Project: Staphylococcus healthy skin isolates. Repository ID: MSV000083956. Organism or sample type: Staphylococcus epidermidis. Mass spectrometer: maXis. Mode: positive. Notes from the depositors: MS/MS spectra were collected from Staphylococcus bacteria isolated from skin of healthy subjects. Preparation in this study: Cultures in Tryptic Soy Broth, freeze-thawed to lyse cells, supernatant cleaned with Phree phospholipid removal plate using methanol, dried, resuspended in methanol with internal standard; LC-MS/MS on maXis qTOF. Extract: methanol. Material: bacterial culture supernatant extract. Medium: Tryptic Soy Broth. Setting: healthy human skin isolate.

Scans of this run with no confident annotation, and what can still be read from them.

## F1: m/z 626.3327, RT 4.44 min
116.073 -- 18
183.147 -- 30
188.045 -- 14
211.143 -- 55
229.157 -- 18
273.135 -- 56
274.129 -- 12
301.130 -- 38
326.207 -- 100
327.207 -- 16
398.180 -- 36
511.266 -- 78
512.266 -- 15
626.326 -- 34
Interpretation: Likely formula C31H43N7O7 ([M+H]+, ion C31H44N7O7+).
Peak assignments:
  188.045 C9H6N3O2+
  211.143 C11H19N2O2+
  626.326 C31H44N7O7+ (precursor)

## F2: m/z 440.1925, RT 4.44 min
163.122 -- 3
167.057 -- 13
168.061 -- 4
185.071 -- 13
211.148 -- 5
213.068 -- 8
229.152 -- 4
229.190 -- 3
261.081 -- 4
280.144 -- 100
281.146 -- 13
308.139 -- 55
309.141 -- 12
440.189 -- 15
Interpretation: Likely formula C22H25N5O5 ([M+H]+, ion C22H26N5O5+).
Peak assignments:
  167.057 C6H7N4O2+
  185.071 C11H9N2O+
  211.148 C16H19+
  280.144 C17H18N3O+ (C5H8N2O4 lost)
  440.189 C22H26N5O5+ (precursor)
Ranked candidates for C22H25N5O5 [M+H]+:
  CC(C)CC(NC(=O)c1cc2c(cn1)[nH]c1ccccc12)C(=O)NC(CC(N)=O)C(=O)O (in silico): 0.18
  none of these: 0.82

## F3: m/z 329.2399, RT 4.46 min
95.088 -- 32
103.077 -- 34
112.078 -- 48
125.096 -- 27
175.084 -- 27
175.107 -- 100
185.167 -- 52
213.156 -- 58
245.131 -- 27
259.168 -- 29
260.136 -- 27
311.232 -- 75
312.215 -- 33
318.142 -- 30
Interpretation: Best ion formula, uncertain: C17H33N2O4+. A better scan would help confirm this.

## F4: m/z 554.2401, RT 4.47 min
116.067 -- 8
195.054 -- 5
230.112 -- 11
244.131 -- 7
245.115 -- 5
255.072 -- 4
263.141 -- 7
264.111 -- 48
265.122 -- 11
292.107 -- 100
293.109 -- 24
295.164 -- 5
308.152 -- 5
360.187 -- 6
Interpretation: Formula candidates: C27H40NO9S+ (97% of fragment height).

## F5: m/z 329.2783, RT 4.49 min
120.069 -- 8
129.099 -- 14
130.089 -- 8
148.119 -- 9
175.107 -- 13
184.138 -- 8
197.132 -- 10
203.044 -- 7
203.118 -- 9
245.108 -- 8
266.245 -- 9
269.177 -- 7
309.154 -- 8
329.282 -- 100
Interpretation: Best ion formula, uncertain: C18H37N2O3+. A better scan would help confirm this.

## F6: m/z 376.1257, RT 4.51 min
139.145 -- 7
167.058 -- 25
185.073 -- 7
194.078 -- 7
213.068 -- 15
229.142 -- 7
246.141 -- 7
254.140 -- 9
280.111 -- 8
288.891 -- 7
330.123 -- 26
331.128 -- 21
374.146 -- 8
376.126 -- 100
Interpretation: Neutral losses: CH2O2 to 330.123.

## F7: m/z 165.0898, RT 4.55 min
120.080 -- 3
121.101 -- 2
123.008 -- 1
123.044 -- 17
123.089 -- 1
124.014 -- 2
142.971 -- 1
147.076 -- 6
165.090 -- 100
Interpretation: Neutral losses: C3H6 to 123.044, CO2 to 121.101.

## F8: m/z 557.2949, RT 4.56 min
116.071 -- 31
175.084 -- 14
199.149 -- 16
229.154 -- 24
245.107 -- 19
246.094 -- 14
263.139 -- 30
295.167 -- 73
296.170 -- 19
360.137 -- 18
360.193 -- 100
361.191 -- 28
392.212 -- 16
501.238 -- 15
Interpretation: Likely formula C29H40N4O7 ([M+H]+, ion C29H41N4O7+). A better scan would help confirm this.
Peak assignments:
  116.071 C5H10NO2+
  199.149 C15H19+
  229.154 C11H21N2O3+
  246.094 C10H16NO6+
  263.139 C14H19N2O3+
  392.212 C27H26N3+ (C2H15NO7 lost)
  501.238 C25H33N4O7+ (C4H8 lost)

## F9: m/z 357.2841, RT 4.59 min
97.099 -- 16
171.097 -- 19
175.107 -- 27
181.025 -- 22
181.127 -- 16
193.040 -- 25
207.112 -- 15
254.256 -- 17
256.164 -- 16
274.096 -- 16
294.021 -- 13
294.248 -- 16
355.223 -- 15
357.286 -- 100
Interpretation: Best ion formula, uncertain: C18H37N4O3+. A better scan would help confirm this.

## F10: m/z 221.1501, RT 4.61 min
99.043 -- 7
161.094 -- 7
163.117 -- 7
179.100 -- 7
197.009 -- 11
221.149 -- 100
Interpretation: Best ion formula, uncertain: C12H22NaO2+.

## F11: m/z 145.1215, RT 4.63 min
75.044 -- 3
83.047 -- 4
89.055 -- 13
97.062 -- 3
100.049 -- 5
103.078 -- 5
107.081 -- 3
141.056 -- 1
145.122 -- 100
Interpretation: The ion is C8H17O2+. A better scan would help confirm this.

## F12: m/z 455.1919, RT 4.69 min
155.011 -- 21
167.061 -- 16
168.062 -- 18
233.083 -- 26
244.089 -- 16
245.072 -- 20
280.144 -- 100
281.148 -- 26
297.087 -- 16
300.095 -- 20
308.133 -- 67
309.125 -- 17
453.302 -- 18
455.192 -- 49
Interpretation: Formula candidates: C23H27N4O6+ (84% of fragment height).

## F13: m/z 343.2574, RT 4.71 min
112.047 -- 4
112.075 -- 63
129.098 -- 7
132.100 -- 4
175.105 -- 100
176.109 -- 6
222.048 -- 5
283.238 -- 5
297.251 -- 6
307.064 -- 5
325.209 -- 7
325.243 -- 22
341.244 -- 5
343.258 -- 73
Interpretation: Best ion formula, uncertain: C18H35N2O4+. A better scan would help confirm this.

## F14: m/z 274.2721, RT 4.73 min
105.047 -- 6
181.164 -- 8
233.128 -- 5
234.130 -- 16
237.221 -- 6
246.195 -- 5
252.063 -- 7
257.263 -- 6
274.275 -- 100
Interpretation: Best ion formula, uncertain: C16H36NO2+. A better scan would help confirm this.

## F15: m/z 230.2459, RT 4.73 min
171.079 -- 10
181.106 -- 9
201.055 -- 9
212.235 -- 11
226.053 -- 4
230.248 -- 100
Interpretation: Best ion formula, uncertain: C14H32NO+.

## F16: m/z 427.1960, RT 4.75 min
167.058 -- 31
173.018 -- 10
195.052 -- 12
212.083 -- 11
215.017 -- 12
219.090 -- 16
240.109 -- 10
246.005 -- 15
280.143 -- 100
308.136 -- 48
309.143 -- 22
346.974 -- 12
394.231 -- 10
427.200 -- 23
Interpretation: Best ion formula, uncertain: C22H27N4O5+.
Peak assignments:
  167.058 C11H7N2+
  173.018 C5H5N2O5+
  219.090 C15H11N2+
  280.143 C17H18N3O+ (C5H9NO4 lost)
  309.143 C15H21N2O5+ (C7H6N2 lost)
  427.200 C22H27N4O5+ (precursor)
Ranked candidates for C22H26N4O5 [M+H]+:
  CC(C)CC(NC(=O)c1cc2c(cn1)[nH]c1ccccc12)C(=O)NC(C(=O)O)C(C)O: 0.07
  CCC(C)C(NC(=O)c1cc2c(cn1)[nH]c1ccccc12)C(=O)NC(C(=O)O)C(C)O: 0.07
  none of these: 0.86

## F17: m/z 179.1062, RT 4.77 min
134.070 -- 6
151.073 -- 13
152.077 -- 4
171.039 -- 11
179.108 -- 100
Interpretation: Best ion formula, uncertain: C11H15O2+.

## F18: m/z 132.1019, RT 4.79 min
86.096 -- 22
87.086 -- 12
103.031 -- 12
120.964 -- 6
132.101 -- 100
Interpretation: Likely formula C6H13NO2 ([M+H]+, ion C6H14NO2+).

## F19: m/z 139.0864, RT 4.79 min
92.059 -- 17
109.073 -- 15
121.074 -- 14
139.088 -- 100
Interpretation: Likely formula C7H10N2O ([M+H]+, ion C7H11N2O+).

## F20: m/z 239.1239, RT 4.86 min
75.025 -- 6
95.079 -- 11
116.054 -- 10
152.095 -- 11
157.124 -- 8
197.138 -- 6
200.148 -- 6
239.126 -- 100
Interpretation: The ion is C11H20NaO4+. Another ion of the same compound would help confirm this.

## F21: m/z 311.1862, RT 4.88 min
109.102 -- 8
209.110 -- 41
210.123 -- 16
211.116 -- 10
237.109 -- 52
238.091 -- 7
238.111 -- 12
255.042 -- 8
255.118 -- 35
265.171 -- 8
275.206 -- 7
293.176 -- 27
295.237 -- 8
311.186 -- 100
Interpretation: Best ion formula, uncertain: C17H27O5+. A better scan would help confirm this.

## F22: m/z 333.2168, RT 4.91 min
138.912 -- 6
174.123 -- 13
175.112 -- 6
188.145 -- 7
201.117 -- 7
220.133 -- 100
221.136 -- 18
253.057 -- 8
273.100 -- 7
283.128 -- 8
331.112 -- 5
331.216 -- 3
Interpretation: Likely formula C19H28N2O3 ([M+H]+, ion C19H29N2O3+). A better scan would help confirm this.
Peak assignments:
  175.112 C12H15O+ (C7H14N2O2 lost)
  188.145 C13H18N+ (C6H11NO3 lost)
  220.133 C13H18NO2+ (C6H11NO lost)

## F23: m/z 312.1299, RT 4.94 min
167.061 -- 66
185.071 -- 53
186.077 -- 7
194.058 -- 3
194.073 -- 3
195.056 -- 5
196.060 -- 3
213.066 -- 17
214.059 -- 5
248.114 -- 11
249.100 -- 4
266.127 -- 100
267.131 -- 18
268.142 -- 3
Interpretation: [M+H]+ of C17H17N3O3; best candidate, uncertain: CC(C)C(NC(=O)c1cc2c(cn1)[nH]c1ccccc12)C(=O)O.
Peak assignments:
  167.061 C11H7N2+ (C6H11NO3 lost)
  185.071 C11H9N2O+ (C6H9NO2 lost)
  195.056 C12H7N2O+ (C5H11NO2 lost)
  213.066 C12H9N2O2+ (C5H9NO lost)
  214.059 C11H8N3O2+ (C6H10O lost)
  249.100 C16H13N2O+ (CH5NO2 lost)
  266.127 C16H16N3O+ (CH2O2 lost)
Ranked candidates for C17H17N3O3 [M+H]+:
  CC(C)C(NC(=O)c1cc2c(cn1)[nH]c1ccccc12)C(=O)O: 0.56
  CC(C)C(NC(=O)c1nccc2c1[nH]c1ccccc12)C(=O)O (in silico): 0.05
  none of these: 0.39

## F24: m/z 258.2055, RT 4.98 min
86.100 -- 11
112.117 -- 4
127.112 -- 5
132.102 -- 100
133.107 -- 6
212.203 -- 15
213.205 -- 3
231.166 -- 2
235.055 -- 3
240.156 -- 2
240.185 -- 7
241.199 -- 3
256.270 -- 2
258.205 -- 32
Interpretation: Likely formula C14H27NO3 ([M+H]+, ion C14H28NO3+). A better scan would help confirm this.
Peak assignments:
  127.112 C8H15O+ (C6H13NO2 lost)
  132.102 C6H14NO2+ (C8H14O lost)
  212.203 C13H26NO+ (CH2O2 lost)
  258.205 C14H28NO3+ (precursor)

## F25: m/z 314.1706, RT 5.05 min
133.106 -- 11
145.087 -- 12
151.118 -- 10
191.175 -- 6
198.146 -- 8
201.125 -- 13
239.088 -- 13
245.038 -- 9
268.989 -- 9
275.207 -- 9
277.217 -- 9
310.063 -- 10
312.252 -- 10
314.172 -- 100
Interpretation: Best ion formula, uncertain: C17H25NNaO3+. Another ion of the same compound would help confirm this.

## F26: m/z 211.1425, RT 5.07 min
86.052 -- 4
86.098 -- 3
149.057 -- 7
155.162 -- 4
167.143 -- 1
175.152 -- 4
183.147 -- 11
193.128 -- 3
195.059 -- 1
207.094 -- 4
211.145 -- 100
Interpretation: The ion is C11H19N2O2+. A better scan would help confirm this.

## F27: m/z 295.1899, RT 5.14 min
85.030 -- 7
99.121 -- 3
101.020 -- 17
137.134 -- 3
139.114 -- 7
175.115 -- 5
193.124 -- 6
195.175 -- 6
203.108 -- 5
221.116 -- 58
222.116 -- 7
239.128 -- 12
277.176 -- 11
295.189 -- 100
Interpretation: Likely formula C17H26O4 ([M+H]+, ion C17H27O4+). A better scan would help confirm this.
Peak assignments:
  85.030 C4H5O2+
  137.134 C10H17+ (C7H10O4 lost)
  193.124 C12H17O2+ (C5H10O2 lost)
  195.175 C13H23O+ (C4H4O3 lost)
  221.116 C13H17O3+ (C4H10O lost)
  239.128 C13H19O4+ (C4H8 lost)
  277.176 C17H25O3+ (H2O lost)
  295.189 C17H27O4+ (precursor)

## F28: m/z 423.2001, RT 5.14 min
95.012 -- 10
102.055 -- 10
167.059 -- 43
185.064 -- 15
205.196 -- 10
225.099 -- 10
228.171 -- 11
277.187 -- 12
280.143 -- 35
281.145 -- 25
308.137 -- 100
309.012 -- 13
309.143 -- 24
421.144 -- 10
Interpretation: Likely formula C23H26N4O4 ([M+H]+, ion C23H27N4O4+). Likely class: Carboxylic acids and derivatives. A better scan would help confirm this.
Peak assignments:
  95.012 C5H3O2+
  102.055 C4H8NO2+
  167.059 C11H7N2+
  225.099 C9H13N4O3+ (C14H14O lost)
  280.143 C17H18N3O+ (C6H9NO3 lost)
  308.137 C18H18N3O2+ (C5H9NO2 lost)
Ranked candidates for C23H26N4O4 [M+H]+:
  CCC(C)C(NC(=O)c1cc2c(cn1)[nH]c1ccccc12)C(=O)N1CCCC1C(=O)O: 0.15
  CC(C)CC(NC(=O)c1cc2c(cn1)[nH]c1ccccc12)C(=O)N1CCCC1C(=O)O: 0.12
  none of these: 0.73

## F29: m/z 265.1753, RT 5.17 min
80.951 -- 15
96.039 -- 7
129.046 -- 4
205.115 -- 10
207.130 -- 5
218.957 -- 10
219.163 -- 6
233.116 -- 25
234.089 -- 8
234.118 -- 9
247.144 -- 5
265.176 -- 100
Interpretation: Best ion formula, uncertain: C14H26NaO3+. Another ion of the same compound would help confirm this.
